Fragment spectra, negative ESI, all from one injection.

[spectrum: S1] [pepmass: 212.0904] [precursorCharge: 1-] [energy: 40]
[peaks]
59.0138/41 C2H3O2- loss of C8H11NO2;130.0873/1000 C6H12NO2- loss of C4H2O2;202.0788/90;203.0868/75
$$$$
Best ion formula, uncertain: C10H14NO4-. Confidence 0.65. tR 137 s.

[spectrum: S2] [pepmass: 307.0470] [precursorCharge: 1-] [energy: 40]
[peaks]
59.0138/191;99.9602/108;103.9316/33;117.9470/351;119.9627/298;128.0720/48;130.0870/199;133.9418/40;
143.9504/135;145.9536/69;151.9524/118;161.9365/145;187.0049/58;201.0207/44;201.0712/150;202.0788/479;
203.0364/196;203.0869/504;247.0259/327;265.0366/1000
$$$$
Neutral losses: C2H2O to 265.0366, C2H4O2 to 247.0259. Low-mass fragments fit 59.0138 C2H3O2-. No confident formula. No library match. tR 137 s.

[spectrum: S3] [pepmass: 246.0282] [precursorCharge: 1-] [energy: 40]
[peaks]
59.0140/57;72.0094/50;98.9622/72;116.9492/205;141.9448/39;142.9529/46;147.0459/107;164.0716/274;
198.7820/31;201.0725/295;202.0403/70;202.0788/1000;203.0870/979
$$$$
Low-mass fragments fit 72.0094 C2H2NO2-, 59.0140 C2H3O2-. No confident formula. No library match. tR 137 s.

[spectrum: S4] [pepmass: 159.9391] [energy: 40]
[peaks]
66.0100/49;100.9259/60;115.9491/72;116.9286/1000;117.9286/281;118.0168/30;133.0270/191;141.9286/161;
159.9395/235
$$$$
Likely inorganic or metal-containing ion. Confidence 0.80. tR 140 s.

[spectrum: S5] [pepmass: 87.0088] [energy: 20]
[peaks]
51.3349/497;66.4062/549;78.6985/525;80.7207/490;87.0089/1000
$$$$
Composition C3H3O3-; not identified further. May be an in-source fragment. tR 146 s.

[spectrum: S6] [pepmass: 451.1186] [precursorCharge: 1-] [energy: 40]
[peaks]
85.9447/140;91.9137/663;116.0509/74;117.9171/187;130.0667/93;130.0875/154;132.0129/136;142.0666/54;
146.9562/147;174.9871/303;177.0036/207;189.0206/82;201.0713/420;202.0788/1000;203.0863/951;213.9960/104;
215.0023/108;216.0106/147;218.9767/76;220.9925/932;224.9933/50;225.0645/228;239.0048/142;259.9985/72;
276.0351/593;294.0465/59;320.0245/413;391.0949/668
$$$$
Low-mass fragments fit 142.0666 C10H8N-, 130.0875 C6H12NO2-, 130.0667 C9H8N-, 116.0509 C8H6N-. No confident formula. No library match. tR 149 s.

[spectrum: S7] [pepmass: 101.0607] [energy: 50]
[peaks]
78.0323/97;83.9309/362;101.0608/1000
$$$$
Composition C5H9O2-; not identified further. This scan alone may not settle the call. The spectrum may be mixed. tR 149 s.

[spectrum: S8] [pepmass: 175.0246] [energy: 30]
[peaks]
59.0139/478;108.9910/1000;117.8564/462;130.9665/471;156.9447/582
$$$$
Best ion formula, uncertain: C6H7O6-. tR 150 s.

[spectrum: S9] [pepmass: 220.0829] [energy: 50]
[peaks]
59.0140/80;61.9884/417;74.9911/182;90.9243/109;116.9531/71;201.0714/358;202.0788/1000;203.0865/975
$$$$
Best ion formula, uncertain: C8H14NO6-. This ion alone may not settle the call. Much of the strong signal is not assigned to this ion. The spectrum may be mixed. tR 153 s.

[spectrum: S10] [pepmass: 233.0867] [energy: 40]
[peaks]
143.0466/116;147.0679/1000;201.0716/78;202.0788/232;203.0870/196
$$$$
Low-mass fragments fit 147.0679 C7H7N4-. Formula candidates: C11H13N4S-, score 0.30. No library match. tR 154 s.

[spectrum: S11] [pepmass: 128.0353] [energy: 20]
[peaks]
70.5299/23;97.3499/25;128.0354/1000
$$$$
Best ion formula, uncertain: C5H6NO3-. This ion alone may not settle the call. tR 155 s.

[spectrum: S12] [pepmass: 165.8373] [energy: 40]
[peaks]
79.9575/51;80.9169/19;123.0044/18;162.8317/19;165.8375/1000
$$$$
Likely inorganic or metal-containing ion. Confidence 0.65. tR 158 s.

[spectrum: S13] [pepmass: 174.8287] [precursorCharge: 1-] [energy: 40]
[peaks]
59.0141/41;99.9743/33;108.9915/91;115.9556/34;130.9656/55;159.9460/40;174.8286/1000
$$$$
Likely inorganic or metal-containing ion. Confidence 0.65. tR 159 s.

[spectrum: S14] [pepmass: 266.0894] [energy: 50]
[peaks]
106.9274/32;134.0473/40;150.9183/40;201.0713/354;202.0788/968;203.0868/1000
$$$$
Best ion formula, uncertain: C10H12N5O4-. Much of the strong signal is not assigned to this ion. The spectrum may be mixed. tR 159 s.

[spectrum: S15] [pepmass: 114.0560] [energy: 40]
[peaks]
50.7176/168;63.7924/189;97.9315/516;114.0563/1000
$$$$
Best ion formula, uncertain: C5H8NO2-. This scan alone may not settle the call. tR 162 s.

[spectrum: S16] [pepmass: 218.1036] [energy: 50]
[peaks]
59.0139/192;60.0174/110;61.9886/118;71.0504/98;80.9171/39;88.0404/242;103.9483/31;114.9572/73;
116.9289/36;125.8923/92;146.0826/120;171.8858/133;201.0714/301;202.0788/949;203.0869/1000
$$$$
Composition C9H16NO5-; not identified further. Much of the strong signal is not assigned to this ion. The spectrum may be mixed. tR 163 s.

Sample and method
Acquired on: Thermo Orbitrap Exploris 120
Run type: pooled QC
Run details: material: Colon; chromatography: HILIC; Atlantis Premier BEH Z-HILIC Column (2.1 × 100 mm, 1.7 μm)
Title: Metabolic Flux Analysis of Glycolysis and the Pentose Phosphate Pathway Using U-¹³C-Glucose Stable Isotope Tracing in WT type and TIGAR-knockout HIEC-6 cells
